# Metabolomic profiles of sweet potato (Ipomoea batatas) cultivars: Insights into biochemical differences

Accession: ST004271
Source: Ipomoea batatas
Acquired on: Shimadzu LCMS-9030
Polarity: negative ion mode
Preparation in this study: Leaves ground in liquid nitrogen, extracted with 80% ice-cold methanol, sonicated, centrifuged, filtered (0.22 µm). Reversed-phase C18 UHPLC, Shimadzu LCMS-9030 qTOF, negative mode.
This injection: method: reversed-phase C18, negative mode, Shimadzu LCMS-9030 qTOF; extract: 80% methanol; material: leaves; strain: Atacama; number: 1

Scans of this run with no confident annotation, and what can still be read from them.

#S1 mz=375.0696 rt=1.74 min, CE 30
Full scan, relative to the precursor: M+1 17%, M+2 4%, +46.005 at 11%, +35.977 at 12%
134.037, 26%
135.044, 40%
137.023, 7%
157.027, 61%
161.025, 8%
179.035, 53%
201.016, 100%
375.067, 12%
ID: Likely Chlorogenic Acid, O=C(C=Cc1ccc(O)c(O)c1)OC1CC(O)(C(=O)O)CC(O)C1O or a close isomer (C16H18O9, [M+Na-2H]-). This ion alone may not settle the call.
Peaks:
  375.067 C16H16NaO9- precursor
  201.016 C9H6NaO4-
  179.035 C9H7O4-
  161.025 C9H5O3-
  157.027 C8H6NaO2-
  137.023 C5H6NaO3-
  135.044 C8H7O2-
  134.037 C8H6O2-•

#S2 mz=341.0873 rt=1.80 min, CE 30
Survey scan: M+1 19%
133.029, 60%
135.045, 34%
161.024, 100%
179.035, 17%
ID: Tentatively O=C(C=Cc1ccc(O)c(O)c1)OC1C(O)C(O)OC(CO)C1O or a related isomer (C15H18O9, [M-H]-). Class: Cinnamic acids and derivatives.
Ranked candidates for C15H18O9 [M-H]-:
  O=C(C=Cc1ccc(O)c(O)c1)OC1C(O)OC(CO)C(O)C1O 8%
  O=C(C=Cc1ccc(O)c(O)c1)OC1C(O)C(O)OC(CO)C1O 5%
  Caffeic acid hexoside, O=C(C=Cc1ccc(O)c(O)c1)OC1OC(CO)C(O)C(O)C1O 3%
  something else 84%
Peaks:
  179.035 C9H7O4-
  161.024 C9H5O3-
  135.045 C8H7O2-
  133.029 C8H5O2-

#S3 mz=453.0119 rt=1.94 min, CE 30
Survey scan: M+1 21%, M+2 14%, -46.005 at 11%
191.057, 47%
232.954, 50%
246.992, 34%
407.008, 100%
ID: Likely inorganic or metal-containing ion. A better scan would help confirm this.

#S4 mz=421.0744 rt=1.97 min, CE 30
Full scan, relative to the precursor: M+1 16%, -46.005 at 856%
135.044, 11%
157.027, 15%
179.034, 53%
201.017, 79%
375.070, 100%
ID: Ranked ion formulas (unconfirmed): C12H22O14P- 0.32. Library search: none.

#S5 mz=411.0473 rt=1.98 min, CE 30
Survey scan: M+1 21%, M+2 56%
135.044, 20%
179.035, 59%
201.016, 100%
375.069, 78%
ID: Ion formula probably C18H16ClO9-. This ion alone may not settle the call.

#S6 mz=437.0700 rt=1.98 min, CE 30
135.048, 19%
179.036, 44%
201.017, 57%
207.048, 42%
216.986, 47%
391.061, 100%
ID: Composition C17H18NaO12-; not identified further. This ion alone may not settle the call. The spectrum may be mixed.

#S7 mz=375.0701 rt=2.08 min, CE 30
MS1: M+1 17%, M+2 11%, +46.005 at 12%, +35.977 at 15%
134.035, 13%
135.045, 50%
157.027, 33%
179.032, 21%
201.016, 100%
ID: Likely Chlorogenic Acid, O=C(C=Cc1ccc(O)c(O)c1)OC1CC(O)(C(=O)O)CC(O)C1O (C16H18O9, [M+Na-2H]-). Class: Cinnamic acids and derivatives. This ion alone may not settle the call.
Peaks:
  201.016 C9H6NaO4-
  179.032 C7H8NaO4-
  157.027 C8H6NaO2-
  135.045 C8H7O2- (*C=Cc1ccc(O)c(O)c1)

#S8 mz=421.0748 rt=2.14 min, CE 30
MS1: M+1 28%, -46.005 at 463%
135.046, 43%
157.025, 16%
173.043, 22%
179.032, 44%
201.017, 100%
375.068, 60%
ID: Ion formula probably C17H18NaO11-. This ion alone may not settle the call.
Peaks:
  375.068 C16H16NaO9- (CH2O2 lost)
  201.017 C9H6NaO4-
  179.032 C7H8NaO4-
  173.043 C5H10NaO5-

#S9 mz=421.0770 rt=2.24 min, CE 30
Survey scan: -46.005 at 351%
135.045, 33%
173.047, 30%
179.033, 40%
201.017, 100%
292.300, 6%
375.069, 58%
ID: Ion formula probably C17H18NaO11-. This ion alone may not settle the call.
Peaks:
  375.069 C16H16NaO9- (CH2O2 lost)
  201.017 C9H6NaO4-
  179.033 C7H8NaO4-
  135.045 C8H7O2-

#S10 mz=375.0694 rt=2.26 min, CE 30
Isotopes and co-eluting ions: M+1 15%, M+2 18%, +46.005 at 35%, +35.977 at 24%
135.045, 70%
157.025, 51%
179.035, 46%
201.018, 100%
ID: Likely Chlorogenic Acid, O=C(C=Cc1ccc(O)c(O)c1)OC1CC(O)(C(=O)O)CC(O)C1O (C16H18O9, [M+Na-2H]-). Class: Cinnamic acids and derivatives. This ion alone may not settle the call.
Peaks:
  179.035 C9H7O4- caffeate
  135.045 C8H7O2- (*C=Cc1ccc(O)c(O)c1)

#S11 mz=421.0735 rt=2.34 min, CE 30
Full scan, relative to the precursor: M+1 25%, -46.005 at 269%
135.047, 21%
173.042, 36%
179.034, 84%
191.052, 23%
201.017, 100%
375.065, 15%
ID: Ion formula probably C17H18NaO11-. This ion alone may not settle the call.
Peaks:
  201.017 C9H6NaO4-
  179.034 C9H7O4-
  173.042 C5H10NaO5-

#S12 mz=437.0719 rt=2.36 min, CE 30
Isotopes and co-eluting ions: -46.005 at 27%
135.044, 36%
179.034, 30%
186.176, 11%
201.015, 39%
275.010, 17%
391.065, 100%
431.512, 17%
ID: Precursor loses CH2O2 to 391.065. Ranked ion formulas (unconfirmed): C13H18N4O11P- 0.17. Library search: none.

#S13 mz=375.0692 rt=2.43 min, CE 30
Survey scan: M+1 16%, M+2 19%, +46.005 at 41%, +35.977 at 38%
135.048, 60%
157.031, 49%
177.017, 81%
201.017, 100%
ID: Likely Chlorogenic Acid, O=C(C=Cc1ccc(O)c(O)c1)OC1CC(O)(C(=O)O)CC(O)C1O or a close isomer (C16H18O9, [M+Na-2H]-). Class: Cinnamic acids and derivatives. This ion alone may not settle the call.
Peaks:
  201.017 C9H6NaO4-
  177.017 C7H6NaO4-

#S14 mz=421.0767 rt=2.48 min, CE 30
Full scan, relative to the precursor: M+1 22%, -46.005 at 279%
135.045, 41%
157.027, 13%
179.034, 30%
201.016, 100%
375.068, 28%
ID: Ion formula probably C17H18NaO11-. This ion alone may not settle the call.
Peaks:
  375.068 C16H16NaO9- (CH2O2 lost)
  201.016 C9H6NaO4-
  179.034 C9H7O4-
  157.027 C8H6NaO2-
  135.045 C8H7O2-

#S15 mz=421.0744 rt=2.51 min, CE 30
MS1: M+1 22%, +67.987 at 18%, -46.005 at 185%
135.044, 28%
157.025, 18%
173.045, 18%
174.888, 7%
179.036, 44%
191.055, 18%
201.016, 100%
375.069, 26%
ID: Ion formula probably C17H18NaO11-. This ion alone may not settle the call.
Peaks:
  375.069 C16H16NaO9- (CH2O2 lost)
  201.016 C9H6NaO4-
  191.055 C7H11O6-
  173.045 C7H9O5-
  135.044 C8H7O2-

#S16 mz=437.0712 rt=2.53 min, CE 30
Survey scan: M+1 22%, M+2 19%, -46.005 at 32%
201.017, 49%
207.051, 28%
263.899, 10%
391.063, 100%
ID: Ion formula probably C17H18NaO12-. This ion alone may not settle the call.
Peaks:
  391.063 C16H16NaO10- (CH2O2 lost)
  207.051 C7H11O7-
  201.017 C9H6NaO4-

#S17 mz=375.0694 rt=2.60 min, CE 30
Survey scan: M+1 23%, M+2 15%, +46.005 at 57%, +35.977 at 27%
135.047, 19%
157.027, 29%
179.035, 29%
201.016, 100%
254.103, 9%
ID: Likely Chlorogenic Acid, O=C(C=Cc1ccc(O)c(O)c1)OC1CC(O)(C(=O)O)CC(O)C1O or a close isomer (C16H18O9, [M+Na-2H]-). Class: Cinnamic acids and derivatives. This ion alone may not settle the call.
Peaks:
  201.016 C9H6NaO4-
  179.035 C9H7O4-
  157.027 C8H6NaO2-

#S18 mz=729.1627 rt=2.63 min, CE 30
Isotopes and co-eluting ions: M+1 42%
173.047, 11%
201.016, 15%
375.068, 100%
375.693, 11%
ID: Ion formula probably C32H34NaO18-. This ion alone may not settle the call.
Peaks:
  375.068 C16H16NaO9-
  201.016 C9H6NaO4-

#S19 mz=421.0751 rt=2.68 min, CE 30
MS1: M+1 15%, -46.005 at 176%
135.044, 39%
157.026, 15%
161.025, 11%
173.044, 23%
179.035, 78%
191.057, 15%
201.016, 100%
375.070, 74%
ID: Ion formula probably C17H18NaO11-. This ion alone may not settle the call.
Peaks:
  375.070 C16H16NaO9- (CH2O2 lost)
  201.016 C9H6NaO4-
  179.035 C9H7O4-
  173.044 C7H9O5-
  157.026 C8H6NaO2-
  135.044 C8H7O2-

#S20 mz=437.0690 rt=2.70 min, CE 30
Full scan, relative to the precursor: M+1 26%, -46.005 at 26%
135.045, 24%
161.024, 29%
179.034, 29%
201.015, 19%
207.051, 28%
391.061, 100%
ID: Precursor loses CH2O2 to 391.061. Ranked ion formulas (unconfirmed): C14H17N2O14- 0.80; C18H17N2O9S- 0.10. If C14H17N2O14-: peaks explained: 391.061 C13H15N2O12-, 207.051 C7H11O7-, 201.015 C6H5N2O6-, 179.034 C9H7O4-, 161.024 C9H5O3-, 135.045 C8H7O2-. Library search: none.

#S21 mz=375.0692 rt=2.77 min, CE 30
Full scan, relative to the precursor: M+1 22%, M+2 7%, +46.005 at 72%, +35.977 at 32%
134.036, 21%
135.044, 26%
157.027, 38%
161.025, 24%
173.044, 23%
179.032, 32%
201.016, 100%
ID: Ion formula probably C16H16NaO9-. Class: Cinnamic acids and derivatives. This ion alone may not settle the call.
Peaks:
  201.016 C9H6NaO4-
  179.032 C7H8NaO4-
  173.044 C7H9O5-
  161.025 C9H5O3-
  157.027 C8H6NaO2-
  135.044 C8H7O2-

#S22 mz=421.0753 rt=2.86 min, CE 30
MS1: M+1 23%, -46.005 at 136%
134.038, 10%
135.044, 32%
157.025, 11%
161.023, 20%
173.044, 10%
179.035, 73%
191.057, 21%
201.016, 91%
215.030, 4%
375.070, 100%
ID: Ion formula probably C17H18NaO11-. This ion alone may not settle the call.
Peaks:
  375.070 C16H16NaO9- (CH2O2 lost)
  201.016 C9H6NaO4-
  191.057 C7H11O6-
  179.035 C9H7O4-
  173.044 C7H9O5-
  161.023 C9H5O3-
  135.044 C8H7O2-

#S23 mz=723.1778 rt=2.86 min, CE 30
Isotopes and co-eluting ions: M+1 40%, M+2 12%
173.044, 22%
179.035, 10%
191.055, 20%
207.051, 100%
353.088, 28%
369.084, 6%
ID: Ranked ion formulas (unconfirmed): C26H36N4O18P- 0.11. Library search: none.

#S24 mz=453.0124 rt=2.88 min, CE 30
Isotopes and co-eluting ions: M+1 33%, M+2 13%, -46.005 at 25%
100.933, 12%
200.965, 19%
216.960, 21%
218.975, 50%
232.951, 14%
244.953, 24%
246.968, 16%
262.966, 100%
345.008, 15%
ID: Likely inorganic or metal-containing ion.

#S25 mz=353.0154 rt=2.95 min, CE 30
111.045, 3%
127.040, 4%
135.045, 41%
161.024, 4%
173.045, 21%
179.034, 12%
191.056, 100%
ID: Ranked ion formulas (unconfirmed): C15H13O6S2- 0.64. The first would be C15H14O6S2 as [M-H]-. If C15H13O6S2-: peaks explained: 179.034 C9H7O4-, 173.045 C7H9O5-, 135.045 C8H7O2-, 127.040 C6H7O3-. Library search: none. The spectrum may be mixed.
